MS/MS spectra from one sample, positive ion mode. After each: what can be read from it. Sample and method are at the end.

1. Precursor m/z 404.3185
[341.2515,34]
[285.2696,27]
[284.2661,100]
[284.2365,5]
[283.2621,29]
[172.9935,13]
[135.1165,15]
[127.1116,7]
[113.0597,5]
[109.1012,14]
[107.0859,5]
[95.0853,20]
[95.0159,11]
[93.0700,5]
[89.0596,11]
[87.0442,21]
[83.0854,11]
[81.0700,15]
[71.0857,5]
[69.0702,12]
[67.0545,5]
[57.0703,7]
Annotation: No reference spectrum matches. No formula scored well. Low-mass fragments fit 135.1165 C10H15+, 127.1116 C8H15O+, 109.1012 C8H13+, 95.0853 C7H11+, 89.0596 C4H9O2+, 87.0442 C4H7O2+, 83.0854 C6H11+, 81.0700 C6H9+, 69.0702 C5H9+, 67.0545 C5H7+, 57.0703 C4H9+. It comes off at 2.4 min.

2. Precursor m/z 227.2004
[191.1790,35] "C14H23+ (loss of 2 H2O)"
[186.1852,20]
[163.9648,100]
[163.9416,19]
[151.1480,45] "C11H19+ (loss of C3H8O2)"
[149.1325,20] "C11H17+ (loss of C3H10O2)"
[142.9909,20]
[135.1165,24]
[134.9622,23]
[123.1169,25] "C9H15+ (loss of C5H12O2)"
[121.1012,30] "C9H13+ (loss of C5H14O2)"
[119.9752,76]
[118.9674,26]
[117.9596,21]
[116.9517,30]
[109.1011,61] "C8H13+ (loss of C6H14O2)"
[107.0855,21] "C8H11+ (loss of C6H16O2)"
[95.0855,83] "C7H11+ (loss of C7H16O2)"
[83.0857,22] "C6H11+ (loss of C8H16O2)"
[81.0700,28] "C6H9+ (loss of C8H18O2)"
[69.0702,41] "C5H9+ (loss of C9H18O2)"
[57.0703,17] "C4H9+ (loss of C10H18O2)"
Annotation: Ion C14H27O2+, likely [M+H]+ of C14H26O2; structure open. It comes off at 2.4 min.

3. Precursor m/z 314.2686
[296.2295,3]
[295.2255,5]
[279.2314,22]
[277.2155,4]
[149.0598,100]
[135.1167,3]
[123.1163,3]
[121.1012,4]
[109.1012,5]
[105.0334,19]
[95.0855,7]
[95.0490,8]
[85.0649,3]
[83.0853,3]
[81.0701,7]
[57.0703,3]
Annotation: The ion is C18H36NO3+. It comes off at 2.4 min.

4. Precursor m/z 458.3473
[441.3231,15]
[316.1840,7]
[315.1801,68] "C16H27O6+ (loss of C9H21N)"
[291.2308,12]
[247.2045,14] "C17H27O+"
[209.1171,16] "C12H17O3+"
[177.1118,11]
[171.1383,11] "C10H19O2+"
[165.0913,39] "C10H13O2+"
[147.0802,7] "C10H11O+"
[133.0858,60]
[121.0648,63] "C8H9O+"
[115.0754,7] "C6H11O2+"
[95.0854,4]
[93.0697,10] "C7H9+"
[89.0597,100]
[87.0442,9] "C4H7O2+"
[85.1013,24] "C6H13+"
[73.0287,14] "C3H5O2+"
[71.0859,36] "C5H11+"
[69.0702,7] "C5H9+"
[57.0703,20] "C4H9+"
Annotation: [M+NH4]+ of C25H44O6; a weak lead is CCCCCCCCCc1ccc(OCCOCCOCCOCCOCCO)cc1 or something close to it. It comes off at 2.4 min.
Candidates for C25H44O6 [M+NH4]+, with the chance of each: CCCCCCC(C)(C)c1ccc(OCCOCCOCCOCCOCCO)cc1 0.28; CCCCCCCCCc1ccc(OCCOCCOCCOCCOCCO)cc1 0.14; not listed 0.58

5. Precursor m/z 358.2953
[341.2544,65]
[340.2381,50]
[339.2317,59]
[323.2398,38]
[295.2262,43] "C18H31O3+ (loss of C2H9NO)"
[135.1168,31] "C10H15+"
[133.0856,27]
[121.1012,43] "C9H13+"
[109.1011,34] "C8H13+"
[107.0855,38] "C8H11+"
[95.0855,83] "C7H11+"
[95.0158,88]
[93.0699,48] "C7H9+"
[89.0597,57]
[88.0757,32] "C4H10NO+"
[81.0700,100] "C6H9+"
[79.0544,29] "C6H7+"
[69.0701,40] "C5H9+"
[69.0339,29] "C4H5O+"
[67.0546,60] "C5H7+"
[57.0704,28] "C4H9+"
[55.0547,28] "C4H7+"
Annotation: Ion formula probably C20H40NO4+. It comes off at 2.4 min.

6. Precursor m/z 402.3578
[402.3545,28] "C23H48NO4+ (precursor)"
[333.2888,4]
[284.2666,14]
[283.2626,100] "C18H35O2+ (loss of C5H13NO2)"
[282.2766,3]
[217.1222,3]
[177.1120,13]
[133.0857,29]
[127.1120,15] "C8H15O+"
[124.0806,4]
[109.1012,11] "C8H13+"
[103.0754,9] "C5H11O2+"
[103.0388,10] "C4H7O3+"
[95.0854,8] "C7H11+"
[89.0597,49]
[87.0439,12] "C4H7O2+"
[85.1011,3]
[81.0698,8] "C6H9+"
[73.0286,9] "C3H5O2+"
[69.0702,8] "C5H9+"
[67.0545,3]
[57.0704,5] "C4H9+"
Annotation: Ion formula probably C23H48NO4+. It comes off at 2.4 min.

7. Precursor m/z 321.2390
[321.2399,100] "C18H34NaO3+ (precursor)"
[303.2298,3] "C18H32NaO2+ (loss of H2O)"
[303.1392,3]
[199.1689,10] "C12H23O2+ (loss of C6H11NaO)"
[185.1535,45] "C11H21O2+ (loss of C7H13NaO)"
[177.1272,3]
[155.1429,22] "C10H19O+ (loss of C8H15NaO2)"
[133.0863,3]
[125.1327,3] "C9H17+ (loss of C9H17NaO3)"
[123.1165,11] "C9H15+ (loss of C9H19NaO3)"
[121.1011,2] "C9H13+"
[113.0959,3] "C7H13O+"
[109.1010,3] "C8H13+"
[99.0804,7] "C6H11O+"
[95.0852,5] "C7H11+"
[89.0598,6]
[83.0855,10] "C6H11+"
[81.0700,3] "C6H9+"
[69.0702,20] "C5H9+"
[69.0451,7]
[57.0704,6] "C4H9+"
[55.0546,2] "C4H7+"
Annotation: Ion formula probably C18H34NaO3+. The call may need more than this one scan. It comes off at 2.5 min.

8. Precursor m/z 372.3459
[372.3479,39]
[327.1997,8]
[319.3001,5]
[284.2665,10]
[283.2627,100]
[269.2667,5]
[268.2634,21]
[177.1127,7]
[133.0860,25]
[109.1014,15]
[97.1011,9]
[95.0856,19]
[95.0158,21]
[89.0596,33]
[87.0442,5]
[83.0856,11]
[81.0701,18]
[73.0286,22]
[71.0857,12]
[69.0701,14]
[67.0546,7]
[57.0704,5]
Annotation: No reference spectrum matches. No formula scored well. Low-mass fragments fit 133.0860 C6H13O3+, 109.1014 C8H13+, 97.1011 C7H13+, 95.0856 C7H11+, 89.0596 C4H9O2+, 83.0856 C6H11+, 81.0701 C6H9+, 73.0286 C3H5O2+, 71.0857 C5H11+, 69.0701 C5H9+, 67.0546 C5H7+, 57.0704 C4H9+. It comes off at 2.5 min.

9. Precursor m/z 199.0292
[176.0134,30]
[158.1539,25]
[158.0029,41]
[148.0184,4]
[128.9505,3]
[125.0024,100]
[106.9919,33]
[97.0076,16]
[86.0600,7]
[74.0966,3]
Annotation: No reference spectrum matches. No formula scored well. It comes off at 2.5 min.

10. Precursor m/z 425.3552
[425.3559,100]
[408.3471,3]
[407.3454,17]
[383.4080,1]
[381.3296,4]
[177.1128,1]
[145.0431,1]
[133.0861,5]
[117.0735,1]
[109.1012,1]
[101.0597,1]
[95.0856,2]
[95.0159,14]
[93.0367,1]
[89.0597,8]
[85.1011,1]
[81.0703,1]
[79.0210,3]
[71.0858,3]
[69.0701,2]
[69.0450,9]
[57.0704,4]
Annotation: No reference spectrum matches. No formula scored well. Losses from the precursor: H2O to 407.3454. Low-mass fragments fit 133.0861 C6H13O3+, 109.1012 C8H13+, 101.0597 C5H9O2+, 95.0856 C7H11+, 89.0597 C4H9O2+, 85.1011 C6H13+, 81.0703 C6H9+, 71.0858 C5H11+, 69.0701 C5H9+, 69.0450 C3H5N2+, 57.0704 C4H9+. It comes off at 2.5 min.

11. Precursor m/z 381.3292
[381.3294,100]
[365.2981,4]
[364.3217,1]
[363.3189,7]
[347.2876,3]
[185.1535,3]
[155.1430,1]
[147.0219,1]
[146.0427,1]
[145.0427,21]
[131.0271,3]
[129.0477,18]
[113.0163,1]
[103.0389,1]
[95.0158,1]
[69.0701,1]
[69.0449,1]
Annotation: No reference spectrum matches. No formula scored well. Losses from the precursor: H2O to 363.3189. Low-mass fragments fit 155.1430 C10H19O+, 69.0701 C5H9+. It comes off at 2.5 min.

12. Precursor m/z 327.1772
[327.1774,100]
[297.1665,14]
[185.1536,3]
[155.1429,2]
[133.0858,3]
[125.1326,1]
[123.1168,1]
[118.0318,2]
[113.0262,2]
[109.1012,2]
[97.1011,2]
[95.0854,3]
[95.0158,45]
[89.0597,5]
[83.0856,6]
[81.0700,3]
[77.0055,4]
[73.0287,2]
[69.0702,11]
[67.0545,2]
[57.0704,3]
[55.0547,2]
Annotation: The ion is C15H28NaO6+. Another ion of the same compound would help confirm this. It comes off at 2.5 min.

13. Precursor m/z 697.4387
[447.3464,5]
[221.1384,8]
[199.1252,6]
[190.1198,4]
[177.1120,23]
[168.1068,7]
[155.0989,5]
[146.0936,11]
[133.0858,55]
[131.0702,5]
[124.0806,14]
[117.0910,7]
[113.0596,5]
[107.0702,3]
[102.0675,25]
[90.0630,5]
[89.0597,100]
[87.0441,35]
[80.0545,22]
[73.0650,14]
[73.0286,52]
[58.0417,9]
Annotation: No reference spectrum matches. No formula scored well. Low-mass fragments fit 133.0858 C6H13O3+, 117.0910 C6H13O2+, 89.0597 C4H9O2+, 87.0441 C4H7O2+, 73.0650 C4H9O+, 73.0286 C3H5O2+. It comes off at 2.6 min.

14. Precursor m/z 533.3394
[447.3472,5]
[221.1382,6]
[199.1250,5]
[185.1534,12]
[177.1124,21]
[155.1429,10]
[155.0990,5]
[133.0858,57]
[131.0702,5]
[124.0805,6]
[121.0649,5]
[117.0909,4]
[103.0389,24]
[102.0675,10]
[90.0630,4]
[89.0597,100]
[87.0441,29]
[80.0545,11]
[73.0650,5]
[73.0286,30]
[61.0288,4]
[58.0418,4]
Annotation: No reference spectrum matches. No formula scored well. Low-mass fragments fit 155.1429 C10H19O+, 133.0858 C6H13O3+, 103.0389 C4H7O3+, 89.0597 C4H9O2+, 87.0441 C4H7O2+, 73.0650 C4H9O+, 73.0286 C3H5O2+. It comes off at 2.6 min.

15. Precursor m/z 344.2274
[327.2010,27] "C14H31O8+ (loss of NH3)"
[313.2185,16]
[240.2318,10]
[177.1122,15] "C8H17O4+ (loss of C6H17NO4)"
[163.0752,8] "C10H11O2+ (loss of C4H23NO6)"
[133.0858,60] "C6H13O3+"
[123.1167,5] "C9H15+"
[109.1011,13] "C8H13+"
[105.0334,6] "C7H5O+"
[97.1011,8] "C7H13+"
[95.0854,26] "C7H11+"
[95.0158,29]
[93.0699,4]
[89.0597,100] "C4H9O2+"
[87.0440,7] "C4H7O2+"
[83.0856,10] "C6H11+"
[81.0700,27] "C6H9+"
[71.0858,5] "C5H11+"
[69.0701,11] "C5H9+"
[67.0545,17] "C5H7+"
[57.0703,6] "C4H9+"
[55.0547,6] "C4H7+"
Annotation: [M+NH4]+ of C14H30O8; best candidate, uncertain: heptaethylene glycol, OCCOCCOCCOCCOCCOCCOCCO. It comes off at 2.6 min.
Candidates for C14H30O8 [M+NH4]+, with the chance of each: heptaethylene glycol, OCCOCCOCCOCCOCCOCCOCCO 0.61; not listed 0.39

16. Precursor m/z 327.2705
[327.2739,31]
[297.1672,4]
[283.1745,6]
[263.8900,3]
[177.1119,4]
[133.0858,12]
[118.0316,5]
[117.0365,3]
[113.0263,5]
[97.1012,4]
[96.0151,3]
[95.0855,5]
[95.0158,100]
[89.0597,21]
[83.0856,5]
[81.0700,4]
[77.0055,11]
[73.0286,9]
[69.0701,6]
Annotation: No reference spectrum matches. No formula scored well. Low-mass fragments fit 95.0855 C7H11+, 89.0597 C4H9O2+, 83.0856 C6H11+, 73.0286 C3H5O2+, 69.0701 C5H9+. It comes off at 2.6 min.

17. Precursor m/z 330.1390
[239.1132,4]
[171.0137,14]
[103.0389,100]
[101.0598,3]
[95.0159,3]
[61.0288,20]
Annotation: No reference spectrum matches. Formula candidates: C11H24NO10+ (89% of fragment height). Top candidate: [M+NH4]+ of C11H20O10. Under C11H24NO10+: fragment formulas: 239.1132 C9H19O7+, 171.0137 C3H7O8+, 103.0389 C4H7O3+, 61.0288 C2H5O2+. It comes off at 2.6 min.

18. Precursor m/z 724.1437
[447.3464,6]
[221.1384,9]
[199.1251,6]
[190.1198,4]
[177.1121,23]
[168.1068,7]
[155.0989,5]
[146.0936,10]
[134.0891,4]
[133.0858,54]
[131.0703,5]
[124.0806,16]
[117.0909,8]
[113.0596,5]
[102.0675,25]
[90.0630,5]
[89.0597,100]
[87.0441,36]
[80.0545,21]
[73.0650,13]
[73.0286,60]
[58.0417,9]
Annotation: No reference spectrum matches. No formula scored well. Low-mass fragments fit 133.0858 C6H13O3+, 117.0909 C6H13O2+, 113.0596 C6H9O2+, 89.0597 C4H9O2+, 87.0441 C4H7O2+, 73.0650 C4H9O+, 73.0286 C3H5O2+. It comes off at 2.6 min.

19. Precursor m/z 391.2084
[391.2089,100] "C20H32NaO6+ (precursor)"
[167.0338,1] "C8H7O4+"
[149.0233,10] "C8H5O3+"
[147.0648,1] "C6H11O4+"
[133.0857,1] "C6H13O3+"
[104.0420,1]
[103.0389,8] "C4H7O3+"
[95.0855,1] "C7H11+"
[89.0596,1] "C4H9O2+"
[87.0440,1] "C4H7O2+"
[71.0857,2] "C5H11+"
[69.0700,1] "C5H9+"
[61.0288,3] "C2H5O2+"
[57.0703,1] "C4H9+"
Annotation: Ion C20H32NaO6+, likely [M+Na]+ of C20H32O6; structure open. It comes off at 2.6 min.

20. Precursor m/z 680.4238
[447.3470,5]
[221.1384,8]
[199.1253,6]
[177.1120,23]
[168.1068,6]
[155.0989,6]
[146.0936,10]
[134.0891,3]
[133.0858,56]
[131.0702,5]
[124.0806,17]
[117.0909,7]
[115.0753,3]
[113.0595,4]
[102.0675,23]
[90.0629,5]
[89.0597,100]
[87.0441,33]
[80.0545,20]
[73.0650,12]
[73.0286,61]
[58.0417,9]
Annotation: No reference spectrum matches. No formula scored well. Low-mass fragments fit 133.0858 C6H13O3+, 117.0909 C6H13O2+, 89.0597 C4H9O2+, 87.0441 C4H7O2+, 73.0650 C4H9O+, 73.0286 C3H5O2+. It comes off at 2.6 min.

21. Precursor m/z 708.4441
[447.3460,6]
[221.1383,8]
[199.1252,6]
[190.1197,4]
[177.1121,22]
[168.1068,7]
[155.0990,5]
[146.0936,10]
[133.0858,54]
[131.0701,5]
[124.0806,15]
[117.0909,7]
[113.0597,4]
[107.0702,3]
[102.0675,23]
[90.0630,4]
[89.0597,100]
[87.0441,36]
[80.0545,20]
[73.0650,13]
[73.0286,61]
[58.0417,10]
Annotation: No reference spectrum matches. Formula candidates: C35H67NO11P+ (87% of fragment height). Under C35H67NO11P+: peaks explained: 447.3460 C28H47O4+, 221.1383 C10H21O5+, 177.1121 C8H17O4+, 133.0858 C6H13O3+, 131.0701 C6H11O3+, 117.0909 C6H13O2+, 89.0597 C4H9O2+, 87.0441 C4H7O2+, 73.0650 C4H9O+, 73.0286 C3H5O2+. It comes off at 2.6 min.

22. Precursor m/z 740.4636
[447.3472,5]
[221.1382,10] "C10H21O5+"
[199.1249,5]
[190.1195,4]
[177.1120,24] "C8H17O4+"
[168.1068,6]
[155.0990,5]
[146.0937,8]
[134.0891,3]
[133.0858,58] "C6H13O3+"
[131.0701,6] "C6H11O3+"
[124.0806,14]
[117.0908,7] "C6H13O2+"
[113.0595,5] "C6H9O2+"
[102.0675,19]
[90.0630,4]
[89.0597,100] "C4H9O2+"
[87.0441,36] "C4H7O2+"
[80.0545,15]
[73.0650,11] "C4H9O+"
[73.0286,46] "C3H5O2+"
[58.0417,7]
Annotation: Ion formula probably C32H70NO17+. The call may need more than this one scan. It comes off at 2.6 min.
Candidates for C32H66O17 [M+NH4]+, with the chance of each: HO-PEG16-OH, OCCOCCOCCOCCOCCOCCOCCOCCOCCOCCOCCOCCOCCOCCOCCOCCO 0.32; not listed 0.68

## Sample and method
Instrument: Q Exactive
Study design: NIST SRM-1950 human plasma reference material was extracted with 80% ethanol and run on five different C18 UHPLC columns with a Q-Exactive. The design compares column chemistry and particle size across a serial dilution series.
Sample: method: Kinetex 1.3 um C18; run type: blank
Title: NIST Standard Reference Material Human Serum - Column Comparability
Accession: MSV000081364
